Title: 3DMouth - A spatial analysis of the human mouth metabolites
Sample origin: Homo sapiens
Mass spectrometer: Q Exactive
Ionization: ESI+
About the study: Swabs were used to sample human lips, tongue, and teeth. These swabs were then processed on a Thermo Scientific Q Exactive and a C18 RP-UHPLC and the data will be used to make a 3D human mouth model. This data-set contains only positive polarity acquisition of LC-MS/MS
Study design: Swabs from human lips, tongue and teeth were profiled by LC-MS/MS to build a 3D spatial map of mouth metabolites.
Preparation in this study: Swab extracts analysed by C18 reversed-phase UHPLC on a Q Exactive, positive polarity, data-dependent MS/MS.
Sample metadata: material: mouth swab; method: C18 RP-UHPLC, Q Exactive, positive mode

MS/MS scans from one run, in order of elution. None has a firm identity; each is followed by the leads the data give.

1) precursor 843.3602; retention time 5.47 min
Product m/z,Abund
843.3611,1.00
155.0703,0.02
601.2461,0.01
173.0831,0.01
C38H60NaO19+; most likely C38H60O19 as [M+Na]+. No structure assigned. This ion alone may not settle the call.

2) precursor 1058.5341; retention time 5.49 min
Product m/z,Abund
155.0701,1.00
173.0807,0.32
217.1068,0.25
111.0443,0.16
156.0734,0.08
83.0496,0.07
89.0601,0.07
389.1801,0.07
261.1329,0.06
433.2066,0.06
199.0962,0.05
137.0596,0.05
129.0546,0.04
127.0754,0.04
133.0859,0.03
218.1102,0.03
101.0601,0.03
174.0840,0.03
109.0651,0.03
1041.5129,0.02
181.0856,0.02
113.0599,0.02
Tentative composition C48H84NO24+.
Peak assignments: 433.2066: C20H33O10+ | 389.1801: C18H29O9+ | 261.1329: C12H21O6+ | 217.1068: C10H17O5+ | 199.0962: C10H15O4+ | 173.0807: C8H13O4+ | 137.0596: C8H9O2+ | 129.0546: C6H9O3+ | 127.0754: C7H11O2+ | 111.0443: C6H7O2+ | 89.0601: C4H9O2+ | 83.0496: C5H7O+

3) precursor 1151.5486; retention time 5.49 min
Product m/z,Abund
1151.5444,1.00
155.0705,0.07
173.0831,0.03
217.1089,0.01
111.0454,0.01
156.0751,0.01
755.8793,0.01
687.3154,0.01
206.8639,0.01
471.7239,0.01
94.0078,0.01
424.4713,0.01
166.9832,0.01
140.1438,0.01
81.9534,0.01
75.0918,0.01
Tentative composition C52H88NaO26+. This ion alone may not settle the call.
Peak assignments: 1151.5444: C52H88NaO26+ precursor | 217.1089: C10H17O5+ | 166.9832: C3H3O8+ | 111.0454: C6H7O2+

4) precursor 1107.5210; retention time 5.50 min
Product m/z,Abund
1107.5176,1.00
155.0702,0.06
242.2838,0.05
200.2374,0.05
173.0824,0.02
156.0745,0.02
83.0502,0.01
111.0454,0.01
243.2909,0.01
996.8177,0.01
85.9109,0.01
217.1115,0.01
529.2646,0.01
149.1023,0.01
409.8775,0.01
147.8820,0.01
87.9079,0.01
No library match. Formula: undetermined. Fragments with one fitting formula: 111.0454 C6H7O2+, 83.0502 C5H7O+.

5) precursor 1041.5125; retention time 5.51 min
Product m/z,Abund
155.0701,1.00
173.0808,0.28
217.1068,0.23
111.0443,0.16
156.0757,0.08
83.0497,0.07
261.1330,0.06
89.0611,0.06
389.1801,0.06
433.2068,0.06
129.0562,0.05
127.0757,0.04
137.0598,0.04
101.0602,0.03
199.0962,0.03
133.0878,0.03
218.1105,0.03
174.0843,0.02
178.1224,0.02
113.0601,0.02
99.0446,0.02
Tentative composition C48H81O24+. This ion alone may not settle the call.
Peak assignments: 433.2068: C20H33O10+ | 389.1801: C18H29O9+ | 261.1330: C12H21O6+ | 217.1068: C10H17O5+ | 173.0808: C8H13O4+ | 129.0562: C6H9O3+ | 127.0757: C7H11O2+ | 111.0443: C6H7O2+ | 89.0611: C4H9O2+ | 83.0497: C5H7O+

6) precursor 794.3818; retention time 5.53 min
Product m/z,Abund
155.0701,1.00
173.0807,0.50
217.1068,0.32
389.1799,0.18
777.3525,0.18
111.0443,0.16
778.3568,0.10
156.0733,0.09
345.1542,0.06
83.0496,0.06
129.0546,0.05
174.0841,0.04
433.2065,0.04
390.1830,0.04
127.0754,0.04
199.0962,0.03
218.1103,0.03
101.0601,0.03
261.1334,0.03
Tentative composition C36H60NO18+.
Peak assignments: 778.3568: C35H56NO18+ loss of CH4 | 777.3525: C36H57O18+ loss of NH3 | 433.2065: C20H33O10+ | 389.1799: C18H29O9+ | 345.1542: C16H25O8+ | 217.1068: C10H17O5+ | 173.0807: C8H13O4+ | 129.0546: C6H9O3+ | 111.0443: C6H7O2+ | 83.0496: C5H7O+

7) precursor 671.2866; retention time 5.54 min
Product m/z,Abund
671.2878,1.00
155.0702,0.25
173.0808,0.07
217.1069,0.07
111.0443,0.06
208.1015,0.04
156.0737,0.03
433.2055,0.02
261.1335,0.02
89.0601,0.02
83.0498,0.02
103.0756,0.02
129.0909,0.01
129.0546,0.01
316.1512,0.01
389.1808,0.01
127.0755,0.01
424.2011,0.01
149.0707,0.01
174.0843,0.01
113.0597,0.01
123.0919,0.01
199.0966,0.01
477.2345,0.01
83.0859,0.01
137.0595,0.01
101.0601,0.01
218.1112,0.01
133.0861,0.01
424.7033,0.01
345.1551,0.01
C30H48NaO15+; most likely C30H48O15 as [M+Na]+. No structure assigned. Likely class: Carboxylic acids and derivatives. This ion alone may not settle the call.
Peak assignments: 671.2878: C30H48NaO15+ precursor | 173.0808: C8H13O4+ | 129.0909: C7H13O2+ | 129.0546: C6H9O3+ | 127.0755: C7H11O2+ | 111.0443: C6H7O2+ | 103.0756: C5H11O2+ | 89.0601: C4H9O2+ | 83.0498: C5H7O+

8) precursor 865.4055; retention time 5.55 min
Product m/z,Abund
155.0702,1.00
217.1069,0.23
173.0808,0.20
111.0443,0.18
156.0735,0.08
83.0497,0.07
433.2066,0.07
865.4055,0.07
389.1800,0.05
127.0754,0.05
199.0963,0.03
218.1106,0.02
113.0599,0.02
Tentative composition C40H65O20+.
Peak assignments: 865.4055: C40H65O20+ precursor | 433.2066: C20H33O10+ | 389.1800: C18H29O9+ | 217.1069: C10H17O5+ | 173.0808: C8H13O4+ | 127.0754: C7H11O2+ | 111.0443: C6H7O2+ | 83.0497: C5H7O+

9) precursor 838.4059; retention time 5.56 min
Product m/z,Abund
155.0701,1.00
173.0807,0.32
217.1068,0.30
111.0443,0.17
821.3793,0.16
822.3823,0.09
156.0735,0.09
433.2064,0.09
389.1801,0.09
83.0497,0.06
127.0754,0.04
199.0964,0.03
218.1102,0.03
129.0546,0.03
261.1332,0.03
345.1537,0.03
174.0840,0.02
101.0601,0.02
C38H64NO19+; most likely C38H60O19 as [M+NH4]+. No structure assigned.
Peak assignments: 822.3823: C37H60NO19+ loss of CH4 | 821.3793: C38H61O19+ loss of NH3 | 433.2064: C20H33O10+ | 389.1801: C18H29O9+ | 217.1068: C10H17O5+ | 173.0807: C8H13O4+ | 111.0443: C6H7O2+ | 83.0497: C5H7O+

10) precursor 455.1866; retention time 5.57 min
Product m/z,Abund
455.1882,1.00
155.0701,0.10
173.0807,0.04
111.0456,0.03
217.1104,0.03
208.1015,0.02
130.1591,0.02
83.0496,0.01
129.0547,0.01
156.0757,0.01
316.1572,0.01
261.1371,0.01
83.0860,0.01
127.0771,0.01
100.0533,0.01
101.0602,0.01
Tentatively Lactone G (AA-DEG), O=C1CCCCC(=O)OCCOCCO1 (C10H16O5, [2M+Na]+). This ion alone may not settle the call.
Peak assignments: 455.1882: C20H32NaO10+ precursor | 173.0807: C8H13O4+ | 129.0547: C6H9O3+ | 111.0456: C6H7O2+ | 101.0602: C5H9O2+ | 83.0860: C6H11+ | 83.0496: C5H7O+

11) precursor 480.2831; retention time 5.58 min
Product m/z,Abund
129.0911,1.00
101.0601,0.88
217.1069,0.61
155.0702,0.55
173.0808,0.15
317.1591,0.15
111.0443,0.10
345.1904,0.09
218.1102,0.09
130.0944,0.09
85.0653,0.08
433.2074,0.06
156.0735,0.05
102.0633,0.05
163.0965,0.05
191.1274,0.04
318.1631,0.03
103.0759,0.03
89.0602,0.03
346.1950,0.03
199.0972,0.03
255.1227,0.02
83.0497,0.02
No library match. Ranked ion formulas (unconfirmed): C22H42NO10+ (score 0.27, explains 82%).

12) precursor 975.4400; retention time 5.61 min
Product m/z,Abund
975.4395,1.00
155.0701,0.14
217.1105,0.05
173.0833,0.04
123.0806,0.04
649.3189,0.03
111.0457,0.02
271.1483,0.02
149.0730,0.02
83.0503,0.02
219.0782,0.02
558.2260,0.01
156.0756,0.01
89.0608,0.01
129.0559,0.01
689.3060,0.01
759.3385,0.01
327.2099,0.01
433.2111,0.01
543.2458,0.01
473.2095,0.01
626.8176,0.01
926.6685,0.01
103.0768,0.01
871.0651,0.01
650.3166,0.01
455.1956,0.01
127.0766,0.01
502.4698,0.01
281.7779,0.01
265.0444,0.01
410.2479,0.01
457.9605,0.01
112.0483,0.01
Tentative composition C44H72NaO22+. This ion alone may not settle the call.
Peak assignments: 975.4395: C44H72NaO22+ precursor | 759.3385: C34H56NaO17+ | 219.0782: C14H12NaO+ | 129.0559: C6H9O3+ | 127.0766: C7H11O2+ | 123.0806: C8H11O+ | 103.0768: C5H11O2+ | 89.0608: C4H9O2+ | 83.0503: C5H7O+

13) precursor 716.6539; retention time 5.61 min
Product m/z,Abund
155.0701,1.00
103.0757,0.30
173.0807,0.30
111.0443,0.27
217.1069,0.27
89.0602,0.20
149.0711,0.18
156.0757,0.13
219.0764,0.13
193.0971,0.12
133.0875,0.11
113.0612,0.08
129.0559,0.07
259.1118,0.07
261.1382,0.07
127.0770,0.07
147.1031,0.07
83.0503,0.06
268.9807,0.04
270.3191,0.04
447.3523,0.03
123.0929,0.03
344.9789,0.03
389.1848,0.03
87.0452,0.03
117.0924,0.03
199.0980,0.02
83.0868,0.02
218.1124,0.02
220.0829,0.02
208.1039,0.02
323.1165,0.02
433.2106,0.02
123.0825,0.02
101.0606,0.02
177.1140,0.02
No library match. Formula: undetermined. Fragments with one fitting formula: 127.0770 C7H11O2+, 113.0612 C6H9O2+, 89.0602 C4H9O2+, 83.0503 C5H7O+. Possible markers: 89.0602 (polyethylene glycol unit).

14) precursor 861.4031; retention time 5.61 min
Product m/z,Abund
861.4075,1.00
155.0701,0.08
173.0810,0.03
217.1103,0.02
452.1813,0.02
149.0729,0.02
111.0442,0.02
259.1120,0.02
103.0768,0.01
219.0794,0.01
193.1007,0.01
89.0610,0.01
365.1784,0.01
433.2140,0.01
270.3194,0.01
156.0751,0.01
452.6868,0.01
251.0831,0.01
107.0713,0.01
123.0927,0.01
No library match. Formula: undetermined. Fragments with one fitting formula: 123.0927 C7H11N2+, 103.0768 C5H11O2+, 89.0610 C4H9O2+. Possible markers: 89.0610 (polyethylene glycol unit).

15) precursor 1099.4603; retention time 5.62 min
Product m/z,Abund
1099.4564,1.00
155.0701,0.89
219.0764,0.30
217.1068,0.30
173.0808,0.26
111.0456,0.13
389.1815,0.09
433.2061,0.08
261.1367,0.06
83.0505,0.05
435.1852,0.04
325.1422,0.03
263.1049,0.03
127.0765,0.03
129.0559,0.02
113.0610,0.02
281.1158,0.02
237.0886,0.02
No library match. Formula: undetermined. Fragments with one fitting formula: 111.0456 C6H7O2+, 83.0505 C5H7O+.

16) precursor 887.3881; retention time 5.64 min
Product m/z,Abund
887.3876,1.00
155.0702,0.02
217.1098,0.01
C40H64NaO20+; most likely C40H64O20 as [M+Na]+. No structure assigned. This ion alone may not settle the call.
